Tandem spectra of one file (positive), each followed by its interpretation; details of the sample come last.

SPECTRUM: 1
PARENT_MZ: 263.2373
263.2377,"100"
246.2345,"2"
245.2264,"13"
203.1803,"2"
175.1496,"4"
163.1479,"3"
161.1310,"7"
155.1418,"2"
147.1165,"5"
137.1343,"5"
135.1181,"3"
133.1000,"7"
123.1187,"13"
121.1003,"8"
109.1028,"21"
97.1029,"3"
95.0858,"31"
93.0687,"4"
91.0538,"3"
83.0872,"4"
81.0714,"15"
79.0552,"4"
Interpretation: Composition C18H31O+; not identified further. Observed at 9.6 min.

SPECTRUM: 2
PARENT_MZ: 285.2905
285.2910,"100" C17H37N2O+ precursor
270.8689,"1"
131.1630,"2"
130.1597,"25" C8H20N+ loss of C9H17NO
Interpretation: Best ion formula, uncertain: C17H37N2O+. Observed at 9.7 min.

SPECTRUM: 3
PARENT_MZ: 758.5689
758.5690,"28" C42H81NO8P+ precursor
184.0738,"100" C5H15NO4P+
125.0005,"6" C2H6O4P+
Interpretation: A weak lead: PC 34:2, C42H80NO8P, [M+H]+. Observed at 9.7 min.

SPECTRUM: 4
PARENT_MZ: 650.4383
650.4407,"44" C33H65NO9P+ precursor
185.0799,"5"
184.0735,"100" C5H15NO4P+
125.0005,"4" C2H6O4P+
Interpretation: A weak lead: PC 25:1;O, C33H64NO9P, [M+H]+. Observed at 9.7 min.

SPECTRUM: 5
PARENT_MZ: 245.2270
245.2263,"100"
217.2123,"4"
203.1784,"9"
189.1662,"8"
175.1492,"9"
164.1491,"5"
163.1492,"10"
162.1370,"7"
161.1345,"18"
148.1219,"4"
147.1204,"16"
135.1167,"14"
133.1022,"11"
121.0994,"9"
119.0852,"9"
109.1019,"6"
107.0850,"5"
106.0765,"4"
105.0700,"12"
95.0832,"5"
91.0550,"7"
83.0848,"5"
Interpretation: Best ion formula, uncertain: C18H29+. A better scan would help confirm this. Observed at 9.7 min.

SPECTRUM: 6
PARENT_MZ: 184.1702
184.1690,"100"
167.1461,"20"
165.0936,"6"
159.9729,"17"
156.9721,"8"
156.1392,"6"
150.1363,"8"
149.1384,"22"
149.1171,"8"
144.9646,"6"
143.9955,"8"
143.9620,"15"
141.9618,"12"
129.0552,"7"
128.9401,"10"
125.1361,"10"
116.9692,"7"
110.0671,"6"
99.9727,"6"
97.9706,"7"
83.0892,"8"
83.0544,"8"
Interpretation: Mass differences fit C2H4 to 156.1392. By mass alone: 156.1392 C9H18NO+. No formula scored well. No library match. Observed at 9.8 min.

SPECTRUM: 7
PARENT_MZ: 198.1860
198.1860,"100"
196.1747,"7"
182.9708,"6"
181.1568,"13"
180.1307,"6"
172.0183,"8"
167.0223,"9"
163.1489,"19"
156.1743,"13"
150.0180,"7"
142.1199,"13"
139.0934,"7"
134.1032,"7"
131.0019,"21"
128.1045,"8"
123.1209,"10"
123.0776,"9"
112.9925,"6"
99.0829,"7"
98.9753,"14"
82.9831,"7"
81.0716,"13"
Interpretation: Best ion formula, uncertain: C12H24NO+. A better scan would help confirm this. Observed at 9.8 min.

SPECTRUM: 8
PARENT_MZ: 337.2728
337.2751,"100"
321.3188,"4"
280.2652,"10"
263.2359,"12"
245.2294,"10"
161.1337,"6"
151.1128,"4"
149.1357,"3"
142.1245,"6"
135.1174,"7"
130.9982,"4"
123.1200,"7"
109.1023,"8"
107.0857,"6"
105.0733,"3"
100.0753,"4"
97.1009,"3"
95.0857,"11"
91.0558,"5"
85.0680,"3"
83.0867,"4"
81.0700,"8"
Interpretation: Composition C21H37O3+; not identified further. Observed at 9.8 min.

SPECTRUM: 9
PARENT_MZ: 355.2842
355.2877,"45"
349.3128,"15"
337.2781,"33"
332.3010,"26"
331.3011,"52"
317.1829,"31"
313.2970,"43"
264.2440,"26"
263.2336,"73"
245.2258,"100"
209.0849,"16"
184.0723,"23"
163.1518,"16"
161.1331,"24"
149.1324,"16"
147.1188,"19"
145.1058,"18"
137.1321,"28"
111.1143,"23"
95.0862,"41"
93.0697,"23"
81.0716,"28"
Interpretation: Composition C21H39O4+; not identified further. Some main peaks are unassigned, so the spectrum may be mixed. Observed at 9.9 min.

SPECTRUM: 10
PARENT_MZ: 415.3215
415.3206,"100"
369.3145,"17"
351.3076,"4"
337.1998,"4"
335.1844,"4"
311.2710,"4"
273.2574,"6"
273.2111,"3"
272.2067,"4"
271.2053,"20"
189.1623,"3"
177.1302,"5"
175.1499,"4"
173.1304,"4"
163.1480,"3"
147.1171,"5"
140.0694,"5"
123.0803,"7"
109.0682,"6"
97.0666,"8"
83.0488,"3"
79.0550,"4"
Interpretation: Best ion formula, uncertain: C27H43O3+. Observed at 9.9 min.

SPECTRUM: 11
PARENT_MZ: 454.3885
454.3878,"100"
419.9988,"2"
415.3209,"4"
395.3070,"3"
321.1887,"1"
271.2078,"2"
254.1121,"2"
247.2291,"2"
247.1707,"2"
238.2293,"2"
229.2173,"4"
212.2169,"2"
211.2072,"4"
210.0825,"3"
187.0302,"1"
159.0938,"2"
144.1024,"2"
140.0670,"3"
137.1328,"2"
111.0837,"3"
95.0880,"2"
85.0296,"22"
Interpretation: By mass alone: 137.1328 C10H17+. No formula scored well. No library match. Observed at 9.9 min.

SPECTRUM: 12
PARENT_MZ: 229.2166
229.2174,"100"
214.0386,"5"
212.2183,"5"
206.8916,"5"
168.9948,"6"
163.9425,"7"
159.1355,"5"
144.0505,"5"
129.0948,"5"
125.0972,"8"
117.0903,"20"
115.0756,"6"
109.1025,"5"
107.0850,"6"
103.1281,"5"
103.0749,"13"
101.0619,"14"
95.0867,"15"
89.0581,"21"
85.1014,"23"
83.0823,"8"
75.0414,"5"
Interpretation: Likely formula C14H28O2 ([M+H]+, ion C14H29O2+). Observed at 9.9 min.

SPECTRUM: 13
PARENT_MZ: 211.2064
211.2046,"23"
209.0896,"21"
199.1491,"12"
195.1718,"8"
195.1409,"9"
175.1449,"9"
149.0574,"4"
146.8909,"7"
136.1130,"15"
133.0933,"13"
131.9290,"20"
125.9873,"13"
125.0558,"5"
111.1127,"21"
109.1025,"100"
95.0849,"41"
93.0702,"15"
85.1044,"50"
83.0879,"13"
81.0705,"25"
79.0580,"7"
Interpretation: Best ion formula, uncertain: C14H27O+. The call may need more than this one scan. Observed at 9.9 min.

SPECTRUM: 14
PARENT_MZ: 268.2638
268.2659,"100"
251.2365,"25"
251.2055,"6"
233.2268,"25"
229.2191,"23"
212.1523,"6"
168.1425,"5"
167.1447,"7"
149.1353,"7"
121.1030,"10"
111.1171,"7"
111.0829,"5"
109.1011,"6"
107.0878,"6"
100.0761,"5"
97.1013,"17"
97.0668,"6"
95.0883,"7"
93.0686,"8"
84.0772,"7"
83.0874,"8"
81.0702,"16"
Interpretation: Best ion formula, uncertain: C17H34NO+. Observed at 9.9 min.

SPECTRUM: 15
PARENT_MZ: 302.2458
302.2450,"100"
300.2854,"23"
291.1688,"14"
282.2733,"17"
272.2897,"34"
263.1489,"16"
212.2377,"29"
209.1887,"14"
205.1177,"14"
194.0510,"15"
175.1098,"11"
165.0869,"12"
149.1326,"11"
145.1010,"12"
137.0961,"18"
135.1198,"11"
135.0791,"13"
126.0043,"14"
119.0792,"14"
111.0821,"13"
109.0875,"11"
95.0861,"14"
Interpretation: By mass alone: 149.1326 C11H17+, 95.0861 C7H11+. No formula scored well. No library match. Observed at 9.9 min.

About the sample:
Source: Mus musculus
Mass spectrometer: maXis 4G
Preparation in this study: Plasma extracted with 100% methanol, lyophilized, resuspended in 50:50 methanol:water; undiluted and 10x dilution injected; LC-MS/MS on maXis 4G qTOF.
This injection: dose: undiluted; setting: germ-free; extract: methanol; material: peripheral blood plasma
Dataset: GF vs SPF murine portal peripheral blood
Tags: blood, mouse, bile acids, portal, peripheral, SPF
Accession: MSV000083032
